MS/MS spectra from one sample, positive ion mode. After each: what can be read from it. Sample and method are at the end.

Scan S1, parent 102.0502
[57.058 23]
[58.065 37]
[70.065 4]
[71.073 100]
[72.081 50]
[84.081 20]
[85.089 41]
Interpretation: Unknown. The spectrum may be mixed. Eluted at 0.4 min. CE 32.

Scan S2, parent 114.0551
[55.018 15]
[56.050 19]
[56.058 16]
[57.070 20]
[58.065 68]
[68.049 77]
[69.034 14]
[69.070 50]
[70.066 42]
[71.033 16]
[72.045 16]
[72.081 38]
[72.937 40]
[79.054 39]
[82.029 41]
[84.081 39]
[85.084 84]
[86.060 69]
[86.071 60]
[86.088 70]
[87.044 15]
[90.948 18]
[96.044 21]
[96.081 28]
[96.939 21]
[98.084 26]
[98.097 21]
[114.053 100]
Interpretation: Ion formula C5H8NO2+; adduct and structure open. This scan alone may not settle the call. The spectrum may be mixed. Eluted at 0.4 min. CE 32.

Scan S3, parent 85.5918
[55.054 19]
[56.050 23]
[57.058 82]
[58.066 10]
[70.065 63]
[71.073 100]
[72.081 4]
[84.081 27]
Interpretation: Not annotated. The spectrum may be mixed. Eluted at 0.5 min. CE 32.

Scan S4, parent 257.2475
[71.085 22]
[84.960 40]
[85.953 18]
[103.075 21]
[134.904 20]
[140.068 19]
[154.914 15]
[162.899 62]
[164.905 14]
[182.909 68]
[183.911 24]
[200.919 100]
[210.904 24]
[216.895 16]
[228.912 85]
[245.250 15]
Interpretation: Small ions: 103.075 C5H11O2+, 71.085 C5H11+. The spectrum may be mixed. Eluted at 0.2 min. CE 32.

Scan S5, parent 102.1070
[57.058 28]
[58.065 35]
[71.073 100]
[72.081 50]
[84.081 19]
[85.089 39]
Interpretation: Unassigned. The spectrum may be mixed. Eluted at 0.4 min. CE 32.

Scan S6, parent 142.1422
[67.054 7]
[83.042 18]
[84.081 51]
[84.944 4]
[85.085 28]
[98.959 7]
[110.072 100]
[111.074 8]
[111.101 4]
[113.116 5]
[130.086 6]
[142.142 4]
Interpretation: Ion formula C8H17N2+; adduct and structure open. The selected precursor is its M+1 isotope peak. Eluted at 0.5 min. CE 32.

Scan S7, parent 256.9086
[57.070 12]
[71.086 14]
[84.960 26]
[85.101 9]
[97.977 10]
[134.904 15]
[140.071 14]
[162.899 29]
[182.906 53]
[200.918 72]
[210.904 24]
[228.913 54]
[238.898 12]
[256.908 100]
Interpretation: Likely inorganic or metal-containing ion. Estimated probability 0.65. The spectrum may be mixed. Eluted at 0.2 min. CE 32.

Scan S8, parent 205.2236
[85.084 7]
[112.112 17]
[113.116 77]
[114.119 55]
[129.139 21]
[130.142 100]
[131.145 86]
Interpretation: No annotation. The spectrum may be mixed. Eluted at 0.5 min. CE 32.

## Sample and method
Organism or sample type: Homo sapiens
MS platform: Thermo Q Exactive HF-X Orbitrap
Clinical group: low semen quality
Material: seminal plasma
Birth outcome: Live birth
Sample metadata: chromatography: Reversed phase; Acquity UPLC HSS T3 C18 (100 x 2.1mm, 1.8um); seminal quality: LSQ
Data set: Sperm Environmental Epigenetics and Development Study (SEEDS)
